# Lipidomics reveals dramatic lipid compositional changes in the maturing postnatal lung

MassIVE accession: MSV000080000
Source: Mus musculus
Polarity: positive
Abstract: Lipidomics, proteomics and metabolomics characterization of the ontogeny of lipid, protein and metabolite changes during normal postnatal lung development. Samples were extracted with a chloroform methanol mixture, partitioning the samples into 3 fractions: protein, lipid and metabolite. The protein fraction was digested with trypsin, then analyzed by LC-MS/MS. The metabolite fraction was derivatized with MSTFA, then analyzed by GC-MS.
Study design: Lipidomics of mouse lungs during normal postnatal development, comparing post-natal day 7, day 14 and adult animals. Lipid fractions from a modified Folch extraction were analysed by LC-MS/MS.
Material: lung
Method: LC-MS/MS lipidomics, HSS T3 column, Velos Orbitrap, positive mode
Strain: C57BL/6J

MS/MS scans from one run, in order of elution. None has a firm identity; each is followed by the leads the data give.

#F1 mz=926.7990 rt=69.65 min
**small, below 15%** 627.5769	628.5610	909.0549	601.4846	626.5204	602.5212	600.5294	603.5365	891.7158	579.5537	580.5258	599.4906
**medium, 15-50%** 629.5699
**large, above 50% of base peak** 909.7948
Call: Best ion formula, uncertain: C59H106NO6+. The selected precursor is its M+2 isotope peak.

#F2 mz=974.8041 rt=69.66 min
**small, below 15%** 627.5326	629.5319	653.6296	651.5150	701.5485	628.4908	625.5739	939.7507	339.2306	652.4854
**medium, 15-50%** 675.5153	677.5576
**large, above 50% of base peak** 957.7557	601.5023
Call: Best ion formula, uncertain: C63H108NO6+. This scan alone may not settle the call.
Peak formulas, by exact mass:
- 701.5485 = C47H73O4+
- 675.5153 = C44H69NO4+•
- 629.5319 = C40H71NO4+•
- 628.4908 = C39H66NO5+
- 625.5739 = C39H77O5+
- 601.5023 = C38H67NO4+•
- 339.2306 = C23H31O2+

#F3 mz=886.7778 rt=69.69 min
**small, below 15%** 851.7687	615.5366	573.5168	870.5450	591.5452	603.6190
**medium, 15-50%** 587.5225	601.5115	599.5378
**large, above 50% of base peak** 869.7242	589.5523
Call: Ion formula C56H104NO6+; adduct and structure open. Class: Glycerolipids.
Peak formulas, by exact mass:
- 599.5378 = C40H71O3+
- 589.5523 = C39H73O3+

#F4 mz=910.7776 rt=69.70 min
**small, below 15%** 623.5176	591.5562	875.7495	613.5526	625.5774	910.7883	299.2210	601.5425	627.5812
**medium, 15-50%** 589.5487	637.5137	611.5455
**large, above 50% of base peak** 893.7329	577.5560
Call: Best ion formula, uncertain: C58H104NO6+.

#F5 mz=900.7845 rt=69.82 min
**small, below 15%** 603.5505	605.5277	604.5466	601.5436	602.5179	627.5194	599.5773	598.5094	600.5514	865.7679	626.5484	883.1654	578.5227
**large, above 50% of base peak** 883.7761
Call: Best ion formula, uncertain: C57H104NO6+. The selected precursor is its M+2 isotope peak.

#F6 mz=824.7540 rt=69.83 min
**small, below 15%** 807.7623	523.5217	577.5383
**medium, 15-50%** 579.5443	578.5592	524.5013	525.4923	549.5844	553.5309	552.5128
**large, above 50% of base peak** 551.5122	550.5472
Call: Ion formula C51H100NO6+; adduct and structure open. The selected precursor is its M+2 isotope peak.

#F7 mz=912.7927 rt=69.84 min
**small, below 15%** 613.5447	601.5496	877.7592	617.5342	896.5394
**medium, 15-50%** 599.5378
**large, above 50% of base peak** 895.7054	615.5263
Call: Ion formula C58H106NO6+; adduct and structure open.

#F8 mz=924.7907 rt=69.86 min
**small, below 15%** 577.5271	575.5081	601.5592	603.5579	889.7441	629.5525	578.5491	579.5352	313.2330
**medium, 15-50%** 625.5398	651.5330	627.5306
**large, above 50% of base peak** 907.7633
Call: Best ion formula, uncertain: C59H106NO6+. This scan alone may not settle the call.

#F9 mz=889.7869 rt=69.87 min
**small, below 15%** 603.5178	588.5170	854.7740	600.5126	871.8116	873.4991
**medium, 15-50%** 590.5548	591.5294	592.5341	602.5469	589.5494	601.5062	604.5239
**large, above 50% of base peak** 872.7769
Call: Best ion formula, uncertain: C55H105N2O6+. Another ion of the same compound would help confirm this.

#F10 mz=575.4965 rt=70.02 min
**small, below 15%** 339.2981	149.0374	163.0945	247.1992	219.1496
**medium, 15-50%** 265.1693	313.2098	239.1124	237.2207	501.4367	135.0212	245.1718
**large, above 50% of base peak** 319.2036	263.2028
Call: Ion formula C37H67O4+; adduct and structure open. This scan alone may not settle the call. Much of the strong signal is not assigned to this ion.

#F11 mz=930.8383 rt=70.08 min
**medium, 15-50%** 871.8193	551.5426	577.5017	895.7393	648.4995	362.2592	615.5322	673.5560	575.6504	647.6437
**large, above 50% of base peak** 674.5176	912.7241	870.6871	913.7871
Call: Best ion formula, uncertain: C59H112NO6+.

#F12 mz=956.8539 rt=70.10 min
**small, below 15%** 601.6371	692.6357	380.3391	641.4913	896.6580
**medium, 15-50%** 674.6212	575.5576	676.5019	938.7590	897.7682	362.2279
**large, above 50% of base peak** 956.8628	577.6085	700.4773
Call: Best ion formula, uncertain: C61H114NO6+.

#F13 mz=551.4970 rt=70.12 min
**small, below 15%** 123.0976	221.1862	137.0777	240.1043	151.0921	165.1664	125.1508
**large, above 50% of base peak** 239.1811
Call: Ion formula C35H67O4+; adduct and structure open. This scan alone may not settle the call.

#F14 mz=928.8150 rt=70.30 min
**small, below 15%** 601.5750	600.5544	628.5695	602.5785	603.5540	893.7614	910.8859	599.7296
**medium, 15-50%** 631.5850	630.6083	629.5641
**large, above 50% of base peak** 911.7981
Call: Best ion formula, uncertain: C59H108NO6+. The selected precursor is its M+2 isotope peak.

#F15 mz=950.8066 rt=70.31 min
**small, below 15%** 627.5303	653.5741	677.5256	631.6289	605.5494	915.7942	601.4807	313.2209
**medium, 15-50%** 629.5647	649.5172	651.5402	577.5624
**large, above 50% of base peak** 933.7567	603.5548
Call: Best ion formula, uncertain: C61H108NO6+. Class: Glycerolipids.
Peak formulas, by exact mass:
- 651.5402 = C39H73NO6+•
- 649.5172 = C43H69O4+
- 629.5647 = C38H77O6+
- 627.5303 = C41H71O4+
- 603.5548 = C39H73NO3+•
- 601.4807 = C38H65O5+
